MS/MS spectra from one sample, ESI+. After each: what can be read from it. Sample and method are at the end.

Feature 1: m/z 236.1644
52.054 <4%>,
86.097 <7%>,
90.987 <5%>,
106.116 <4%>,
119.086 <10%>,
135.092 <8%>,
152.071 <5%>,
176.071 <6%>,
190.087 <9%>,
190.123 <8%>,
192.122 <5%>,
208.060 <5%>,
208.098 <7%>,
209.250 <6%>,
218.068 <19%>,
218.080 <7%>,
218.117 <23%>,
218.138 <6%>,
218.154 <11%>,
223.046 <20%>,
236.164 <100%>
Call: Ion formula probably C14H22NO2+. Eluted at 11.1 min.

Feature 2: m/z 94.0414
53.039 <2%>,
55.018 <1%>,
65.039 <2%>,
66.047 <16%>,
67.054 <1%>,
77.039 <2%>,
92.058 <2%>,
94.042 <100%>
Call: Neutral losses: CO to 66.047. Small ions: 77.039 C6H5+, 65.039 C5H5+, 55.018 C3H3O+, 53.039 C4H5+. Eluted at 11.2 min.

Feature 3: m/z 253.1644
59.049 <100%> "C3H7O+",
81.070 <3%>,
89.060 <74%> "C4H9O2+",
95.086 <4%>,
98.984 <9%>,
103.076 <83%> "C5H11O2+ from *CCOCCOC",
133.086 <22%> "C6H13O3+",
147.102 <7%> "C7H15O3+ from *CCOCCOCCOC",
159.056 <30%>,
193.086 <3%>,
235.097 <8%>,
239.075 <3%>
Call: Likely 2,5,8,11,14-Pentaoxahexadecan-16-ol, COCCOCCOCCOCCOCCO (C11H24O6, [M+H]+). Estimated probability 0.89. Eluted at 11.2 min.
Candidates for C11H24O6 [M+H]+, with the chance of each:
  89% 2,5,8,11,14-Pentaoxahexadecan-16-ol, COCCOCCOCCOCCOCCO
  11% none of these

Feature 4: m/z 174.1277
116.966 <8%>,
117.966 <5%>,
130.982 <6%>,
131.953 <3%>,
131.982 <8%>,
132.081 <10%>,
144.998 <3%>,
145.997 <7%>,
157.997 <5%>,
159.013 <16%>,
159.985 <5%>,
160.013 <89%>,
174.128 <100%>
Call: Ion formula probably C12H16N+. Another ion of the same compound would help confirm this. Eluted at 11.2 min.

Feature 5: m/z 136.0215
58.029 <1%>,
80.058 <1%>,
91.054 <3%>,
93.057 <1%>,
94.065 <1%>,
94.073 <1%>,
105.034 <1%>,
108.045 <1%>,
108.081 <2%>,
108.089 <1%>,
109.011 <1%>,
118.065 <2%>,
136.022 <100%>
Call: Ion formula probably C7H6NS+. Eluted at 11.2 min.

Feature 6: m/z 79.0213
61.011 <22%> "C2H5S+",
62.019 <5%>,
62.990 <2%>,
63.998 <64%>,
79.021 <100%> "C2H7OS+ precursor"
Call: Dimethyl sulfoxide, C[S+](C)[O-]; C2H6OS, [M+H]+. No standard was run. Estimated probability 0.90. Eluted at 11.2 min.
Candidates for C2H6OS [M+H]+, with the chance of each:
  90% Dimethyl sulfoxide, C[S+](C)[O-]
  10% none of these

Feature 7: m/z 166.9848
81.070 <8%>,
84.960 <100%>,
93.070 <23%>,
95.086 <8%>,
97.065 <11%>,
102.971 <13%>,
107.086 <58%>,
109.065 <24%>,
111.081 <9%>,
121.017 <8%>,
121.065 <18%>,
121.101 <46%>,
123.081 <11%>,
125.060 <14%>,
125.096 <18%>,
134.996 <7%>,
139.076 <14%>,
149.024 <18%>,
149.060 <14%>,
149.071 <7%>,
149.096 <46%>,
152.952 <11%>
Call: No annotation. Eluted at 11.2 min.

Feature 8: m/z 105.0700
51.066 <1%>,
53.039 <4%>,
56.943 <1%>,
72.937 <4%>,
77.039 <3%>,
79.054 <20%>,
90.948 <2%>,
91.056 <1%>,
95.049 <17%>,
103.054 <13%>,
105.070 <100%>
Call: Ion formula C8H9+; adduct and structure open. Eluted at 11.2 min.

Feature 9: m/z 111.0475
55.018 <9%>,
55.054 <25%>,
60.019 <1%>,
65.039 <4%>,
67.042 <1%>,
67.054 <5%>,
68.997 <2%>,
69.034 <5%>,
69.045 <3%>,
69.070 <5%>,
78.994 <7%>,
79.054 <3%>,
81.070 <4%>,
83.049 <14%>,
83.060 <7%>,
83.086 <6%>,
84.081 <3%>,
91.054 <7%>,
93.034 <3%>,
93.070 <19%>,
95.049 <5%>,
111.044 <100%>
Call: Unassigned. Eluted at 11.3 min.

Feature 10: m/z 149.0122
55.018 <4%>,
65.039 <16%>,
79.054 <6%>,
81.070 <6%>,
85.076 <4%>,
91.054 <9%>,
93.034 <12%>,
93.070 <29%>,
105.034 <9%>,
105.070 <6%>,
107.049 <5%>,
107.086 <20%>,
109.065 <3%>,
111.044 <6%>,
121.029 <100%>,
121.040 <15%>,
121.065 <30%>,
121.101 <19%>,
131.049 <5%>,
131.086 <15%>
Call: No confident match or formula. Eluted at 11.3 min.

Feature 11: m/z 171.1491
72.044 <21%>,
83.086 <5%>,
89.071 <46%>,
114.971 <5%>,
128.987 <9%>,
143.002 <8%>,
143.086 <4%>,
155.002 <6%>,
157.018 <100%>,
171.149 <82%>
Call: Ion formula probably C9H19N2O+. Eluted at 11.3 min.

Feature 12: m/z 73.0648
53.039 <4%>,
55.055 <100%> "C4H7+",
58.042 <4%>,
73.065 <55%> "C4H9O+ precursor"
Call: Likely formula C4H8O ([M+H]+, ion C4H9O+). Estimated probability 0.95. Eluted at 11.3 min.
Candidates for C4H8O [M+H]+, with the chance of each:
  47% Butanone, CCC(C)=O
  11% 2-methylpropanal, CC(C)C=O
  42% none of these

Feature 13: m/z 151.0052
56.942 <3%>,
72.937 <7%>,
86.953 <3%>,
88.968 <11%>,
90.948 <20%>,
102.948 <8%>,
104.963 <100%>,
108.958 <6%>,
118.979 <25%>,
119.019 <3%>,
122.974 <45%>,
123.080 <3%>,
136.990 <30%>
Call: Likely inorganic or metal-containing ion. Estimated probability 0.80. Eluted at 11.3 min.

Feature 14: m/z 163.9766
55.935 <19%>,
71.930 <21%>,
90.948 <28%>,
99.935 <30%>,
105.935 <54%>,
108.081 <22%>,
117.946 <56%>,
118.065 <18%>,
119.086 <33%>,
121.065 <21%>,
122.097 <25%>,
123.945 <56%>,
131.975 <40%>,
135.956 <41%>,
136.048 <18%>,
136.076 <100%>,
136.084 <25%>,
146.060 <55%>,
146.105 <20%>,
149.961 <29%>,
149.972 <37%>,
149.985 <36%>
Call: Likely inorganic or metal-containing ion. Estimated probability 0.80. Eluted at 11.3 min.

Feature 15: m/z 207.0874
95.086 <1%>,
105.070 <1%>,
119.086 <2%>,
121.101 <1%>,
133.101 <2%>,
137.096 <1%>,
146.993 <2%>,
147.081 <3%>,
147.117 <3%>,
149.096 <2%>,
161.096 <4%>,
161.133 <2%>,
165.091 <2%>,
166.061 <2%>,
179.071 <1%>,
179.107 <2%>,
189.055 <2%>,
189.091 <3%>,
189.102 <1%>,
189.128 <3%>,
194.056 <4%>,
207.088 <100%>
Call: Small ions: 149.096 C10H13O+, 137.096 C9H13O+, 133.101 C10H13+. Eluted at 11.3 min.

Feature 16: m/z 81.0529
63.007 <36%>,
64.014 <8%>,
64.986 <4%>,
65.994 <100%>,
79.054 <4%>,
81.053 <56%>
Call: Ion formula probably C5H6N+. The selected precursor is its M+1 isotope peak. Eluted at 11.3 min.

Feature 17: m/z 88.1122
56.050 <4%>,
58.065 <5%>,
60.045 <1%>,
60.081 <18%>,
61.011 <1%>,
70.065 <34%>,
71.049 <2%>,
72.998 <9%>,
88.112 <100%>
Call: Likely formula C5H13N ([M+H]+, ion C5H14N+). Eluted at 11.3 min.

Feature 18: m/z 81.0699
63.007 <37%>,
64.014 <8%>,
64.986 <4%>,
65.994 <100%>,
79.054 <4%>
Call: Ion formula C6H9+; adduct and structure open. May be an in-source fragment. Eluted at 11.3 min.

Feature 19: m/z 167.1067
79.054 <7%> "C6H7+",
81.070 <9%> "C6H9+",
84.960 <92%>,
93.070 <18%> "C7H9+",
95.086 <8%> "C7H11+",
97.065 <8%> "C6H9O+",
102.971 <12%>,
107.086 <55%> "C8H11+",
109.065 <16%> "C7H9O+",
116.986 <7%>,
121.017 <8%>,
121.065 <15%> "C8H9O+",
121.101 <37%> "C9H13+",
123.080 <10%> "C8H11O+",
125.060 <14%> "C7H9O2+",
125.096 <19%> "C8H13O+",
139.076 <16%> "C8H11O2+",
149.024 <15%>,
149.060 <11%>,
149.096 <37%> "C10H13O+",
152.952 <14%>,
167.107 <100%> "C10H15O2+ precursor"
Call: Ion formula C10H15O2+; adduct and structure open. Estimated probability 1.00. Eluted at 11.4 min.

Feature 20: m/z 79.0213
61.011 <22%> "C2H5S+",
62.019 <5%>,
62.990 <2%>,
63.998 <64%>,
79.021 <100%> "C2H7OS+ precursor"
Call: Dimethyl sulfoxide, C[S+](C)[O-]; C2H6OS, [M+H]+. No standard was run. Estimated probability 0.90. Eluted at 11.4 min.
Candidates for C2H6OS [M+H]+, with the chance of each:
  90% Dimethyl sulfoxide, C[S+](C)[O-]
  10% none of these

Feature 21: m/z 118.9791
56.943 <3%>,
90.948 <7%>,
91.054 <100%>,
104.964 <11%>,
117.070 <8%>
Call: Unknown. Eluted at 11.4 min.

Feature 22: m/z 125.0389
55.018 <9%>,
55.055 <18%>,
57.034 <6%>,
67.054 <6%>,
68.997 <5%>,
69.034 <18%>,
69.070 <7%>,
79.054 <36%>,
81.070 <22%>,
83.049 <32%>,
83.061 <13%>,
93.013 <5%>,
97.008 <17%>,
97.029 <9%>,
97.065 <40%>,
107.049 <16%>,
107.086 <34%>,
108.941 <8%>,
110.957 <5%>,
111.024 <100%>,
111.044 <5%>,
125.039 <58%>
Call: Neutral losses: C2H4 to 97.008. Eluted at 11.4 min.

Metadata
Acquired on: Q Exactive HF
Study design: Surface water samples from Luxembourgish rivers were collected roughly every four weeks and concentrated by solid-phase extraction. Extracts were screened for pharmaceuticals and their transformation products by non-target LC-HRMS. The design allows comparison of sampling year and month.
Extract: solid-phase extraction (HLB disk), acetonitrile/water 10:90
Method: LC-HRMS Q Exactive HF, positive mode
Material: river surface water
Setting: river, Luxembourg monitoring
Dataset: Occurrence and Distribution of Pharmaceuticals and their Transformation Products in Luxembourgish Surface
